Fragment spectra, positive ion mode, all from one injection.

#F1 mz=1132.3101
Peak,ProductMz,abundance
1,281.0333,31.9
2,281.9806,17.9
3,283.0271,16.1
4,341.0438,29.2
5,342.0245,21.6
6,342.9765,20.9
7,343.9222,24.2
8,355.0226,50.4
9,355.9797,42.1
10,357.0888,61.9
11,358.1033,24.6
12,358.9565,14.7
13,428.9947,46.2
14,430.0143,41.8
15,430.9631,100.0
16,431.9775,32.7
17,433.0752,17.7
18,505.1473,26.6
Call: Reads as siloxane background ion. A better scan would help confirm this. Estimated probability 0.93. Eluted at 25.5 min.

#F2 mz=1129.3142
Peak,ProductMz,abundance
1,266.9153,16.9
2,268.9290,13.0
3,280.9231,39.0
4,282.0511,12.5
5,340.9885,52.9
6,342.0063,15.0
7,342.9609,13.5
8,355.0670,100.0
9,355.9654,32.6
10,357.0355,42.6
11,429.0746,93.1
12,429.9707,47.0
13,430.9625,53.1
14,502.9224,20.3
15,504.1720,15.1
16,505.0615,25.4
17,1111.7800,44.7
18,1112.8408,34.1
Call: Reads as siloxane background ion. A better scan would help confirm this. Estimated probability 0.93. Eluted at 25.6 min.

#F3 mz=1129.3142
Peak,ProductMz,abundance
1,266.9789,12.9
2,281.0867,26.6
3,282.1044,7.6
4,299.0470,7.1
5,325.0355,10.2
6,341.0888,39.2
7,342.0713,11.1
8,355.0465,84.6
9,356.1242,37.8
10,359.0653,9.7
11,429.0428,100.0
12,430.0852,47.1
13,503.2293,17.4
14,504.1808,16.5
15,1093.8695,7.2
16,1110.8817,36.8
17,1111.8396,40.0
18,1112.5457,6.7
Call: Reads as siloxane background ion. A better scan would help confirm this. Estimated probability 0.93. Eluted at 25.7 min.

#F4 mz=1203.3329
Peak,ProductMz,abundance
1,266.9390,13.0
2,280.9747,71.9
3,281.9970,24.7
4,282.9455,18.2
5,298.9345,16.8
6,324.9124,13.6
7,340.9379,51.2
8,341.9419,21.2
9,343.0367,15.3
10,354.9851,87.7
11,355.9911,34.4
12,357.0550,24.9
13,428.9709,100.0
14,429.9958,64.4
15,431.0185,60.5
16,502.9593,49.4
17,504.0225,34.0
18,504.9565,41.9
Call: Reads as siloxane background ion. A better scan would help confirm this. Estimated probability 0.93. Eluted at 25.7 min.

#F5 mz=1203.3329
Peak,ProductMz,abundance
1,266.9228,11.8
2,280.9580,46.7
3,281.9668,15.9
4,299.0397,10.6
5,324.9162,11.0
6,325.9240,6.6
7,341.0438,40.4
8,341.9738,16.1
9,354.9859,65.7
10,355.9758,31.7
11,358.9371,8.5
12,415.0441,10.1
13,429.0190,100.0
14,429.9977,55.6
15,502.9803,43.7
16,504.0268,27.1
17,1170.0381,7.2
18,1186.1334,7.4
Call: Reads as siloxane background ion. A better scan would help confirm this. Estimated probability 0.93. Eluted at 25.7 min.

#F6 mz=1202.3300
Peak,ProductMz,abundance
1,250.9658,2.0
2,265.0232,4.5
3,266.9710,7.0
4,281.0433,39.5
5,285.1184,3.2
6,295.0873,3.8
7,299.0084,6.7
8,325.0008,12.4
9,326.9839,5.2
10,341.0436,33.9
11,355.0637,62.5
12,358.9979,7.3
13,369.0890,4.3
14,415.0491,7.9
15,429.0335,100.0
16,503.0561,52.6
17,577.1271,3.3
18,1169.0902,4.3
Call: Reads as siloxane background ion. A better scan would help confirm this. Estimated probability 0.93. Eluted at 25.7 min.

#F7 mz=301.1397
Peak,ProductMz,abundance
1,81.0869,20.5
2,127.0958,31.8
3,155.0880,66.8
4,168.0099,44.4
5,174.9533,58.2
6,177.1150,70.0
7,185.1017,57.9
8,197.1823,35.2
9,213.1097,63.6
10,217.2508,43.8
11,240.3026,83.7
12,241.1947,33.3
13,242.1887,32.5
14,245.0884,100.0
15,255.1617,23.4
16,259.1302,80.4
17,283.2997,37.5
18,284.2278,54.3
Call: Best ion formula, uncertain: C16H22NaO4+. A better scan would help confirm this. Some main peaks are unassigned, so the spectrum may be mixed. Eluted at 25.8 min.

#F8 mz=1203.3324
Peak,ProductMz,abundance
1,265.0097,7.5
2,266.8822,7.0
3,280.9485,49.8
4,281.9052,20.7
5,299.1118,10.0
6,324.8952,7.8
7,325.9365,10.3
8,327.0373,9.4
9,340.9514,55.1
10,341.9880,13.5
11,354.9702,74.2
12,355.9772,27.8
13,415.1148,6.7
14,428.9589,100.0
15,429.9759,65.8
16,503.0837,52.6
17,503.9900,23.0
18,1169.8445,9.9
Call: Reads as siloxane background ion. A better scan would help confirm this. Estimated probability 0.93. Eluted at 25.8 min.

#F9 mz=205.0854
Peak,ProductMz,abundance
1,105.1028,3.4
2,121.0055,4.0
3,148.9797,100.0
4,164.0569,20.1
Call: Best ion formula, uncertain: C12H13O3+. A better scan would help confirm this. Some main peaks are unassigned, so the spectrum may be mixed. Eluted at 25.9 min.

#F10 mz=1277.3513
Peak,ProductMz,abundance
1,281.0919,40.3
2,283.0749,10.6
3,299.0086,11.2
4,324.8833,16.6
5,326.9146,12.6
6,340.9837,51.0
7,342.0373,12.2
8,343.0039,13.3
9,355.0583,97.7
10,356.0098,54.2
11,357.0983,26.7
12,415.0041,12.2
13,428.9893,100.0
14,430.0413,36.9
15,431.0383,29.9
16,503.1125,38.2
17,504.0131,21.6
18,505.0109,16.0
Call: Reads as siloxane background ion. A better scan would help confirm this. Estimated probability 0.93. Eluted at 26.0 min.

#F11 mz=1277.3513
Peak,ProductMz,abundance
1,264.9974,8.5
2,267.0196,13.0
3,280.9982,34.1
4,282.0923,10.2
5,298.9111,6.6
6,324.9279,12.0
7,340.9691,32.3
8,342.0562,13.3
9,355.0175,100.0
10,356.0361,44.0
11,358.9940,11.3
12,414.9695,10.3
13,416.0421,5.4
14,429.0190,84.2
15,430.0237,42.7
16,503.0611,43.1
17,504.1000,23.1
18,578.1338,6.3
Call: Reads as siloxane background ion. A better scan would help confirm this. Estimated probability 0.93. Eluted at 26.0 min.

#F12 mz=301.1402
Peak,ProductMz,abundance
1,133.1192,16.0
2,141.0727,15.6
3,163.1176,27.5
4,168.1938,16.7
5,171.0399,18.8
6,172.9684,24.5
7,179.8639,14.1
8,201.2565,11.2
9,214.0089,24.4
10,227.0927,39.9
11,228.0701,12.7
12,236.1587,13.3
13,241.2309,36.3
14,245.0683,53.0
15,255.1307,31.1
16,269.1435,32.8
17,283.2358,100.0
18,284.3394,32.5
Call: Best ion formula, uncertain: C16H22NaO4+. A better scan would help confirm this. Some main peaks are unassigned, so the spectrum may be mixed. Eluted at 26.1 min.

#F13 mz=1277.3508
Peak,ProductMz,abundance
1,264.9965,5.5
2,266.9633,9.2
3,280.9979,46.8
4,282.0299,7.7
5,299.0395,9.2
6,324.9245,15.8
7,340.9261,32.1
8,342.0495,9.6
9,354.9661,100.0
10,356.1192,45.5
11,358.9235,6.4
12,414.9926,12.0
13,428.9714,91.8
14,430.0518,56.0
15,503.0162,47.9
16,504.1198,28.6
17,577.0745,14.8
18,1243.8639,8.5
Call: Reads as siloxane background ion. A better scan would help confirm this. Estimated probability 0.93. Eluted at 26.2 min.

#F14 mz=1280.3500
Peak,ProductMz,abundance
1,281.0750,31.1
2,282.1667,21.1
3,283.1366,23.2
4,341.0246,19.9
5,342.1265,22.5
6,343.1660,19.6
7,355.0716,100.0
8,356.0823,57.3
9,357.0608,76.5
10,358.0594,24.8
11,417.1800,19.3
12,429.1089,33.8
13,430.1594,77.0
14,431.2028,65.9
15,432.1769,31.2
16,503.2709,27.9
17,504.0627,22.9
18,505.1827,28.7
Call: Reads as siloxane background ion. A better scan would help confirm this. Estimated probability 0.93. Eluted at 26.2 min.

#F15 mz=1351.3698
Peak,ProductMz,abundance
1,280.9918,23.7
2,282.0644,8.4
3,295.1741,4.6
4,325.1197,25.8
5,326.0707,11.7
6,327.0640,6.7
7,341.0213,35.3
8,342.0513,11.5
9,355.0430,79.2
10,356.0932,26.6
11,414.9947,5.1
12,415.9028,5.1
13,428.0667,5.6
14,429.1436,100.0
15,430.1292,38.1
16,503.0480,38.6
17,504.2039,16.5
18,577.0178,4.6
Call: Reads as siloxane background ion. A better scan would help confirm this. Estimated probability 0.93. Eluted at 26.4 min.

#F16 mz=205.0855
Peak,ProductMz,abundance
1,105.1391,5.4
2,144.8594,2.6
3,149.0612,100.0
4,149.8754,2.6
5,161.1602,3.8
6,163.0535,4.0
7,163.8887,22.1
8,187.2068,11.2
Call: Best ion formula, uncertain: C12H13O3+. A better scan would help confirm this. Eluted at 26.5 min.

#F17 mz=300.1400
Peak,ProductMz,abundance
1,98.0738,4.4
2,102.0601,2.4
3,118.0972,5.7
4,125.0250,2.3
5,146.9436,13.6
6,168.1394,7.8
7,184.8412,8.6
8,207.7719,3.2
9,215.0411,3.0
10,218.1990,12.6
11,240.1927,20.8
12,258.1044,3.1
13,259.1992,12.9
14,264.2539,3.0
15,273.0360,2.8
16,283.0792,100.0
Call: Fragments with one fitting formula: 168.1394 C10H18NO+, 118.0972 C4H12N3O+. Eluted at 26.5 min.

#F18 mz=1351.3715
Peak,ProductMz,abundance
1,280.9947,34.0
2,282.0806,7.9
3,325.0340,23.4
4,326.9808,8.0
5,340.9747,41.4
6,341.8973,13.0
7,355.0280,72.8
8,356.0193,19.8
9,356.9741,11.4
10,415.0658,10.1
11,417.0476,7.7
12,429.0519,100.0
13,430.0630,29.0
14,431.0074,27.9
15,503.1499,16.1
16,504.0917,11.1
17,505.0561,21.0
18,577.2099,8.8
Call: Reads as siloxane background ion. A better scan would help confirm this. Estimated probability 0.93. Eluted at 26.5 min.

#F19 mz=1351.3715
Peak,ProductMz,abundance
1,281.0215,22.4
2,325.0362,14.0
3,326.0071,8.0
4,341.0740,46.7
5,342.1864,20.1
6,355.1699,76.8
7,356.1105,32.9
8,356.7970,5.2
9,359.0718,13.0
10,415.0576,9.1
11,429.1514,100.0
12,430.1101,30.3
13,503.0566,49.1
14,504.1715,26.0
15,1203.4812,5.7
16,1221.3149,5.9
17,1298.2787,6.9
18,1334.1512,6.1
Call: Reads as siloxane background ion. A better scan would help confirm this. Estimated probability 0.93. Eluted at 26.5 min.

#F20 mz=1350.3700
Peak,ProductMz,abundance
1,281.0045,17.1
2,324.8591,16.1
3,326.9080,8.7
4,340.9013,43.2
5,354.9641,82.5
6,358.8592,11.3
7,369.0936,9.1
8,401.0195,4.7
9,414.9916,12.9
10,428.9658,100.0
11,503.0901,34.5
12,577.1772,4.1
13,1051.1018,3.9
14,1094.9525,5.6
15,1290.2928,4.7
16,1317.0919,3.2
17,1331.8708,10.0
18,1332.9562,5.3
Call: Reads as siloxane background ion. A better scan would help confirm this. Estimated probability 0.93. Eluted at 26.5 min.

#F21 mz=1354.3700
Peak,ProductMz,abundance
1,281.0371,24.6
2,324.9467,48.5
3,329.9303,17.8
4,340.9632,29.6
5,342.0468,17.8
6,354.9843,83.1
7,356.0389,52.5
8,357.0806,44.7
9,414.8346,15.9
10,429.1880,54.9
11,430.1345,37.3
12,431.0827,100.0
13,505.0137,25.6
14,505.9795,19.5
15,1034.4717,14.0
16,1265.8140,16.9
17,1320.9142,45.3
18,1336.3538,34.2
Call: Reads as siloxane background ion. A better scan would help confirm this. Estimated probability 0.93. Eluted at 26.5 min.

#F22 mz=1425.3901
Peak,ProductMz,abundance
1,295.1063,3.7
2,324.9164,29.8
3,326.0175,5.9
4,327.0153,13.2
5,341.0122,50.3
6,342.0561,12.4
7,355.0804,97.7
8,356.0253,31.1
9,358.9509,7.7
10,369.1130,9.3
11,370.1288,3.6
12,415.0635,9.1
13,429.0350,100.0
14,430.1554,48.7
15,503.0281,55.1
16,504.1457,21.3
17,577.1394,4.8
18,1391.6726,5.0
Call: Reads as siloxane background ion. A better scan would help confirm this. Estimated probability 0.93. Eluted at 26.6 min.

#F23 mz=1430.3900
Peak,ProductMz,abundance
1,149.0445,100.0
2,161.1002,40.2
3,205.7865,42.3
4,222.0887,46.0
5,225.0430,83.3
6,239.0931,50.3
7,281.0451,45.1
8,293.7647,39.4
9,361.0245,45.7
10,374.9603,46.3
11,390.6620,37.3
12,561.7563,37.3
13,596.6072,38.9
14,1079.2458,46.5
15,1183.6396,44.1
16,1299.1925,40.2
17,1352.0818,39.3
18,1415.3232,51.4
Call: Reads as siloxane background ion. A better scan would help confirm this. Estimated probability 0.93. Eluted at 26.6 min.

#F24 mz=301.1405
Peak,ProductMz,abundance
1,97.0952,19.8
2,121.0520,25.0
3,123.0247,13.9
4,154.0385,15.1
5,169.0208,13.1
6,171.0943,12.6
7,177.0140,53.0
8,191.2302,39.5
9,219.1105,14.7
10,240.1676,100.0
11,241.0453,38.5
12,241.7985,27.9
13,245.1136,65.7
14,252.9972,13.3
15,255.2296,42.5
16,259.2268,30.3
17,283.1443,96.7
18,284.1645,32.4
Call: Best ion formula, uncertain: C16H22NaO4+. This ion alone may not settle the call. Eluted at 26.7 min.

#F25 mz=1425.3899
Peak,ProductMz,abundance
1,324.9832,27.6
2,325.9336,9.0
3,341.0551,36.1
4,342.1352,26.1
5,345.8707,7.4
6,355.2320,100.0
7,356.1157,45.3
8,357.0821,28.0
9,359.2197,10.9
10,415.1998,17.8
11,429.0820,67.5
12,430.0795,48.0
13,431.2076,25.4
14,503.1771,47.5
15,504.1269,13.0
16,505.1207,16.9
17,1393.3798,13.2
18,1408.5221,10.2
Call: Reads as siloxane background ion. A better scan would help confirm this. Estimated probability 0.93. Eluted at 26.7 min.

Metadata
Acquired on: LTQ Velos ETD
Method: LC-MS/MS lipidomics, positive mode
Run type: blank
Study: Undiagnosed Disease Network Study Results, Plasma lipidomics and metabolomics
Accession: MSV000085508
